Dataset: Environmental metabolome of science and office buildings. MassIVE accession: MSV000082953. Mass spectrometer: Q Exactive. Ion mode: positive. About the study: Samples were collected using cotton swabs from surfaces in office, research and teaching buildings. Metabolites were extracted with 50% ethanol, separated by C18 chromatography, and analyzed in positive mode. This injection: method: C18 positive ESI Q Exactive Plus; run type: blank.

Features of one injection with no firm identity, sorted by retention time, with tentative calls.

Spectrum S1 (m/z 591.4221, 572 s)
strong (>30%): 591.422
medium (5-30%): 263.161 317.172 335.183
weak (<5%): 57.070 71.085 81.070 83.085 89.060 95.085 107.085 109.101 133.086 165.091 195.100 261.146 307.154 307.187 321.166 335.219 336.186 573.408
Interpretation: Low-mass fragments fit 133.086 C6H13O3+, 109.101 C8H13+, 107.085 C8H11+, 95.085 C7H11+, 89.060 C4H9O2+, 83.085 C6H11+, 81.070 C6H9+, 71.085 C5H11+, 57.070 C4H9+. Formula candidates: C33H60NaO7+ (89% of fragment height).

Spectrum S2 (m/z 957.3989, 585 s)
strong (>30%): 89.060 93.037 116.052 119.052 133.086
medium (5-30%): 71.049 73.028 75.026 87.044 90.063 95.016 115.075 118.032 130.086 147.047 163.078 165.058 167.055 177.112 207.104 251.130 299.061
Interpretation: Low-mass fragments fit 133.086 C6H13O3+, 130.086 C6H12NO2+, 115.075 C6H11O2+, 89.060 C4H9O2+, 87.044 C4H7O2+, 73.028 C3H5O2+, 71.049 C4H7O+.

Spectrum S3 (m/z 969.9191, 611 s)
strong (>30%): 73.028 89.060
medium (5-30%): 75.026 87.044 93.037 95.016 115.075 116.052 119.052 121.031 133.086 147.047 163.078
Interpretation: Low-mass fragments fit 133.086 C6H13O3+, 115.075 C6H11O2+, 89.060 C4H9O2+, 87.044 C4H7O2+, 73.028 C3H5O2+.

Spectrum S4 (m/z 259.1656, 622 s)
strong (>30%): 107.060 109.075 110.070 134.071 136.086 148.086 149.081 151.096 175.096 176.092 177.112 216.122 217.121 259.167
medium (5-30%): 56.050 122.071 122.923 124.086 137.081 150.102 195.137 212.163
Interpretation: Low-mass fragments fit 149.081 C6H13O4+, 134.071 C7H8N3+, 124.086 C6H10N3+, 122.071 C6H8N3+, 109.075 C6H9N2+, 56.050 C3H6N+.

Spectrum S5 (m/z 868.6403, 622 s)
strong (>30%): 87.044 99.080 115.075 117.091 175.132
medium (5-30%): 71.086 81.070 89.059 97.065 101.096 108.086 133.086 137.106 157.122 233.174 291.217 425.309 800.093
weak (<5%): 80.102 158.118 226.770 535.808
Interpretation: Low-mass fragments fit 157.122 C9H17O2+, 117.091 C6H13O2+, 115.075 C6H11O2+, 101.096 C6H13O+, 99.080 C6H11O+, 97.065 C6H9O+, 89.059 C4H9O2+, 87.044 C4H7O2+, 81.070 C6H9+, 71.086 C5H11+.

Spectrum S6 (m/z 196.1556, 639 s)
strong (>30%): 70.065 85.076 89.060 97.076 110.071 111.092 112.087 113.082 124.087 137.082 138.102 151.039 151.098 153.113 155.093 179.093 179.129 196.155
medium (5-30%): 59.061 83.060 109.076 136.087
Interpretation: Tentative composition C9H18N5+.
Peaks: 196.155 C9H18N5+ precursor; 179.129 C9H15N4+ (NH3 lost); 153.113 C7H13N4+ (C2H5N lost); 151.098 C7H11N4+ (C2H7N lost); 138.102 C7H12N3+ (C2H6N2 lost); 137.082 C6H9N4+ (C3H9N lost); 136.087 C7H10N3+ (C2H8N2 lost); 124.087 C6H10N3+ (C3H8N2 lost); 113.082 C4H9N4+ (C5H9N lost); 112.087 C5H10N3+ (C4H8N2 lost); 111.092 C6H11N2+ (C3H7N3 lost); 110.071 C5H8N3+ (C4H10N2 lost); 109.076 C6H9N2+ (C3H9N3 lost); 97.076 C5H9N2+ (C4H9N3 lost); 85.076 C4H9N2+ (C5H9N3 lost); 83.060 C4H7N2+ (C5H11N3 lost); 70.065 C4H8N+ (C5H10N4 lost); 59.061 C2H7N2+ (C7H11N3 lost)

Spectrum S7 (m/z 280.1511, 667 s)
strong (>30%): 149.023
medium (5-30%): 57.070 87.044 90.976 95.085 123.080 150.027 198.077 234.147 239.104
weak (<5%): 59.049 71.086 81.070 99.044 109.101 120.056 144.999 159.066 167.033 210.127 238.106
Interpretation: Losses from the precursor: CH2O2 to 234.147. Low-mass fragments fit 95.085 C7H11+, 87.044 C4H7O2+, 57.070 C4H9+.

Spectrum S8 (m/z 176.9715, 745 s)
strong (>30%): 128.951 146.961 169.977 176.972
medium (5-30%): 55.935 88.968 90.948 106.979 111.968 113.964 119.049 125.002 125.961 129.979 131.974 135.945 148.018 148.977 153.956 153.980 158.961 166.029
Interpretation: Reads as inorganic or metal-containing ion.
